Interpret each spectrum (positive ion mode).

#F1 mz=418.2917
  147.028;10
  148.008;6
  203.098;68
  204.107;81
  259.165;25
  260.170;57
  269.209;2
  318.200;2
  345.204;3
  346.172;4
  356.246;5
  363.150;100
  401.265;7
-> The ion is C25H40NO4+. This scan alone may not settle the call. Much of the strong signal is not assigned to this ion. RT 20.9 min.

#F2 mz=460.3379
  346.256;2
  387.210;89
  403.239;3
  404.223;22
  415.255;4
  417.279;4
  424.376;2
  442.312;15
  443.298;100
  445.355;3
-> Ion formula probably C28H46NO4+. This scan alone may not settle the call. Much of the strong signal is not assigned to this ion. RT 21.2 min.

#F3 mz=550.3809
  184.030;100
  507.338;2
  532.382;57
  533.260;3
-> Ion formula probably C28H57NO7P+. This scan alone may not settle the call. Confidence 0.72. RT 21.0 min.

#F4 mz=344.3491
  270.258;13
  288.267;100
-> The ion is C21H46NO2+. This scan alone may not settle the call. Much of the strong signal is not assigned to this ion. RT 22.0 min.

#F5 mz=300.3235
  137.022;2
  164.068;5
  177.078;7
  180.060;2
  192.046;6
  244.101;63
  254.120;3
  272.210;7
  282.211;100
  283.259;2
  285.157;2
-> The ion is C19H42NO+. This scan alone may not settle the call. Much of the strong signal is not assigned to this ion. RT 21.4 min.

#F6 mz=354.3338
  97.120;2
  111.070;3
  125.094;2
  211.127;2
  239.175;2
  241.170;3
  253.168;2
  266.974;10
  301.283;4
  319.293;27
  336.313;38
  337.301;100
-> Ion formula probably C22H44NO2+. RT 21.2 min.

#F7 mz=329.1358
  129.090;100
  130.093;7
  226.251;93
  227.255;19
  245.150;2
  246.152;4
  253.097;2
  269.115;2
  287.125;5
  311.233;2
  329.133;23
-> Ion formula probably C19H21O5+. This scan alone may not settle the call. RT 22.6 min.

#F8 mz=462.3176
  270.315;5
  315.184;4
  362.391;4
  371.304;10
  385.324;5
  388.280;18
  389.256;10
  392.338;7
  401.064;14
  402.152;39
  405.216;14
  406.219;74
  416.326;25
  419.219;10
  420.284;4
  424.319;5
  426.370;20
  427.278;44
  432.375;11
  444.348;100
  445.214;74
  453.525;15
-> Ion formula probably C27H44NO5+. Much of the strong signal is not assigned to this ion. RT 21.5 min.

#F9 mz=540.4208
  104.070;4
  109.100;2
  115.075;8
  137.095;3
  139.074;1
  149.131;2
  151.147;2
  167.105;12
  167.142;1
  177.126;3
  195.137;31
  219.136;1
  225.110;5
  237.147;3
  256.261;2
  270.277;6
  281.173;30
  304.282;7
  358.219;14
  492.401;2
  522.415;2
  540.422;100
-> Ion formula probably C31H58NO6+. Confidence 0.88. RT 21.7 min.
Peaks:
104.070: C4H10NO2+
109.100: C8H13+
115.075: C6H11O2+
137.095: C9H13O+
139.074: C8H11O2+
149.131: C11H17+
151.147: C11H19+
167.105: C10H15O2+
167.142: C11H19O+
177.126: C12H17O+
195.137: C12H19O2+
219.136: C14H19O2+
225.110: C12H17O4+
237.147: C14H21O3+
256.261: C16H34NO+
270.277: C17H36NO+
281.173: C16H25O4+
304.282: C17H38NO3+
358.219: C18H32NO6+
492.401: C30H54NO4+ loss of CH4O2
540.422: C31H58NO6+ precursor

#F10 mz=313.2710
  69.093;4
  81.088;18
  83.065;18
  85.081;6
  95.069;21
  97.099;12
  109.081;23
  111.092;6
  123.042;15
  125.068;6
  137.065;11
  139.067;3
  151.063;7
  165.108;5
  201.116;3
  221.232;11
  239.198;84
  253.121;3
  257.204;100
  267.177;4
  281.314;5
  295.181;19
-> Ion formula probably C19H37O3+. Much of the strong signal is not assigned to this ion. RT 21.8 min.

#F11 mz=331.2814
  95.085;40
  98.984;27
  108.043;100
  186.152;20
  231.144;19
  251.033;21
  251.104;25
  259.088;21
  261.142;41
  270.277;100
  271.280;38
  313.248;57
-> The ion is C19H39O4+. This scan alone may not settle the call. RT 22.2 min.

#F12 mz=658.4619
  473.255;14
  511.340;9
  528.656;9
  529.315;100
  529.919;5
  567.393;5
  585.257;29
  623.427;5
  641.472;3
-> The ion is C39H64NO7+. This scan alone may not settle the call. RT 21.7 min.

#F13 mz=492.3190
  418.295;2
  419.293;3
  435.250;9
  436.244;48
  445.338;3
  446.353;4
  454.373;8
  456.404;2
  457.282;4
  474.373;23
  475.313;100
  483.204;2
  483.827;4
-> Ion formula probably C28H47NO4P+. Another ion of the same compound would help confirm this. Much of the strong signal is not assigned to this ion. RT 22.6 min.

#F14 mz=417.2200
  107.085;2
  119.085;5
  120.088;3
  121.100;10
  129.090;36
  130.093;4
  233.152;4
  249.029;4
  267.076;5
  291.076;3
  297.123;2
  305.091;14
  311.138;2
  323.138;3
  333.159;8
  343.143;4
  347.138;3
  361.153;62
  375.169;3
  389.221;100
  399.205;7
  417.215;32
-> By mass alone: 129.090 C7H13O2+, 121.100 C9H13+. RT 22.2 min.

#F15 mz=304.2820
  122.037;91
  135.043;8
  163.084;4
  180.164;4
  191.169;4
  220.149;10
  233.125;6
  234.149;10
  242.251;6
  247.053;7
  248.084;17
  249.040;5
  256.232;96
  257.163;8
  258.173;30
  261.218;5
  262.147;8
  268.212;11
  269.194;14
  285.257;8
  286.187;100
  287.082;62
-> The ion is C17H38NO3+. This scan alone may not settle the call. RT 20.8 min.

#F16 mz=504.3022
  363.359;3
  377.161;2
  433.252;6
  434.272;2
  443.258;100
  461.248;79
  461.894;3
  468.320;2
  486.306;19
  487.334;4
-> The ion is C23H48NNaO7P+. This scan alone may not settle the call. Much of the strong signal is not assigned to this ion. RT 22.1 min.

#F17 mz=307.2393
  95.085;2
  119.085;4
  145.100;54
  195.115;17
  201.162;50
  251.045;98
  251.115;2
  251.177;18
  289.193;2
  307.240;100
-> Neutral losses: C4H8 to 251.177. By mass alone: 145.100 C11H13+. RT 20.7 min.

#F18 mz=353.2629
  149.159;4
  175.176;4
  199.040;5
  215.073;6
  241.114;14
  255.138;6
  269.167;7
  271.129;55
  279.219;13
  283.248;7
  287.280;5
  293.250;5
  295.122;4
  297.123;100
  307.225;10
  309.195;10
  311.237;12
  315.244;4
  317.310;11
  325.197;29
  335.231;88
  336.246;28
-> Ion formula probably C19H38NaO4+. Another ion of the same compound would help confirm this. Much of the strong signal is not assigned to this ion. RT 22.2 min.

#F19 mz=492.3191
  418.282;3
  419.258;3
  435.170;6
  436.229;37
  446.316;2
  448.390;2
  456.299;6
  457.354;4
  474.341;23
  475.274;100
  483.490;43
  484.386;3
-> Ion formula probably C28H47NO4P+. Another ion of the same compound would help confirm this. Much of the strong signal is not assigned to this ion. RT 21.4 min.

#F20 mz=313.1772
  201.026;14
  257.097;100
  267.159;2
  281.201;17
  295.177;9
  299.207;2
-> Ion formula probably C20H25O3+. This scan alone may not settle the call. Much of the strong signal is not assigned to this ion. RT 20.7 min.

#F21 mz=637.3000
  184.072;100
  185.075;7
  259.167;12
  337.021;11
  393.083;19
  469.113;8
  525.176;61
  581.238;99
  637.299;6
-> Neutral losses: C4H8 to 581.238. Formula candidates: C27H50NaO15+ 0.11; C28H46N4NaO11+ 0.09. RT 21.1 min.

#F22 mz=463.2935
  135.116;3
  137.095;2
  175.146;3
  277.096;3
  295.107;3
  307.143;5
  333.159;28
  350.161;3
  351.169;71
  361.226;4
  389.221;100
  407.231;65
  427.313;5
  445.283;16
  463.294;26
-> Neutral losses: H2O to 445.283, C4H8 to 407.231. Formula candidates: C27H44O4P+ 0.49; C29H39N2O3+ 0.20. RT 20.9 min.

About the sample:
Sample origin: Homo sapiens
MS platform: LTQ Orbitrap Velos
Preparation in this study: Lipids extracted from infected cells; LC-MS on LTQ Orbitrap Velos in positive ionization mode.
Treatment: icSARS-CoV delta ORF6 mutant infection
Method: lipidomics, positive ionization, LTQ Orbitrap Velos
Dose: MOI 5
Material: cells
Time: 60 h post-infection
Strain: 2B4
Data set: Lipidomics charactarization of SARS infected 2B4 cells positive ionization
Tags: proteomics
